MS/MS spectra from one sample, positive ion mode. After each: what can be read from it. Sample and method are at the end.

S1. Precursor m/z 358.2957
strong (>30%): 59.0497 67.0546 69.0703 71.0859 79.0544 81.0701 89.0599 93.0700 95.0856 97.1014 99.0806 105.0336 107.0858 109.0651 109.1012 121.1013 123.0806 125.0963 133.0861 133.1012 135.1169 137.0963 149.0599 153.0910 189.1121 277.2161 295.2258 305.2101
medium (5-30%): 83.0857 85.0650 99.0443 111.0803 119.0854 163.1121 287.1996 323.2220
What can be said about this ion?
C20H40NO4+; most likely C20H36O4 as [M+NH4]+. No structure assigned. Retention 214 s.
Assigned peaks: 295.2258: C18H31O3+ loss of C2H9NO | 277.2161: C18H29O2+ loss of C2H11NO2 | 189.1121: C9H17O4+ | 163.1121: C11H15O+ | 153.0910: C9H13O2+ | 149.0599: C9H9O2+ | 137.0963: C9H13O+ | 135.1169: C10H15+ | 125.0963: C8H13O+ | 123.0806: C8H11O+ | 121.1013: C9H13+ | 119.0854: C9H11+ | 111.0803: C7H11O+ | 109.1012: C8H13+ | 109.0651: C7H9O+ | 107.0858: C8H11+ | 105.0336: C7H5O+ | 99.0806: C6H11O+ | 99.0443: C5H7O2+ | 97.1014: C7H13+ | 95.0856: C7H11+ | 93.0700: C7H9+ | 85.0650: C5H9O+ | 83.0857: C6H11+ | 81.0701: C6H9+ | 79.0544: C6H7+ | 71.0859: C5H11+ | 69.0703: C5H9+ | 67.0546: C5H7+ | 59.0497: C3H7O+

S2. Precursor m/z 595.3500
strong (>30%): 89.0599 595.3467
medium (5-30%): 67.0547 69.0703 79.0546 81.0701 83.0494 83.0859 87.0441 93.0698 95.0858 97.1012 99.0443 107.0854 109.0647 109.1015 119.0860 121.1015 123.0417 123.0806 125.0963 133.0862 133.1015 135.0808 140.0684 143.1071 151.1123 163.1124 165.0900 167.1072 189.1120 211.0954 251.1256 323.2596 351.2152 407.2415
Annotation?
Best ion formula, uncertain: C32H51O10+. This scan alone may not settle the call. Retention 214 s.
Assigned peaks: 595.3467: C32H51O10+ (precursor) | 407.2415: C23H35O6+ | 351.2152: C20H31O5+ | 323.2596: C20H35O3+ | 211.0954: C11H15O4+ | 189.1120: C9H17O4+ | 167.1072: C10H15O2+ | 163.1124: C11H15O+ | 151.1123: C10H15O+ | 143.1071: C8H15O2+ | 135.0808: C9H11O+ | 125.0963: C8H13O+ | 123.0806: C8H11O+ | 121.1015: C9H13+ | 119.0860: C9H11+ | 109.1015: C8H13+ | 109.0647: C7H9O+ | 107.0854: C8H11+ | 99.0443: C5H7O2+ | 97.1012: C7H13+ | 95.0858: C7H11+ | 93.0698: C7H9+ | 89.0599: C4H9O2+ | 87.0441: C4H7O2+ | 83.0859: C6H11+ | 83.0494: C5H7O+ | 81.0701: C6H9+ | 79.0546: C6H7+ | 69.0703: C5H9+ | 67.0547: C5H7+

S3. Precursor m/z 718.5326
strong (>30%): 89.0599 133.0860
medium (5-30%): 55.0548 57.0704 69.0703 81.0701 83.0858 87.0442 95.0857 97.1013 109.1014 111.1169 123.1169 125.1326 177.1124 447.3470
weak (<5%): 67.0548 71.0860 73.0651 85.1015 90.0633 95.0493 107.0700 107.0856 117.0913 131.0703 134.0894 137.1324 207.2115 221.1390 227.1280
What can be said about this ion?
[M+NH4]+ of C35H72O13; a weak lead is CCCCCCCCCCCOCCOCCOCCOCCOCCOCCOCCOCCOCCOCCOCCOCCO or something close to it. Retention 214 s.
Assigned peaks: 125.1326: C9H17+ | 123.1169: C9H15+ | 117.0913: C6H13O2+ | 111.1169: C8H15+ | 109.1014: C8H13+ | 97.1013: C7H13+ | 95.0857: C7H11+ | 89.0599: C4H9O2+ | 87.0442: C4H7O2+ | 83.0858: C6H11+ | 81.0701: C6H9+ | 69.0703: C5H9+ | 67.0548: C5H7+ | 57.0704: C4H9+ | 55.0548: C4H7+
Chance of each structure for C35H72O13 [M+NH4]+: CCCCCCCCCCCOCCOCCOCCOCCOCCOCCOCCOCCOCCOCCOCCOCCO 24% | not listed 76%

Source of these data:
Sample origin: Homo sapiens
MS platform: Q Exactive
Extract: ethanol-water (9:1)
Material: feces
Method: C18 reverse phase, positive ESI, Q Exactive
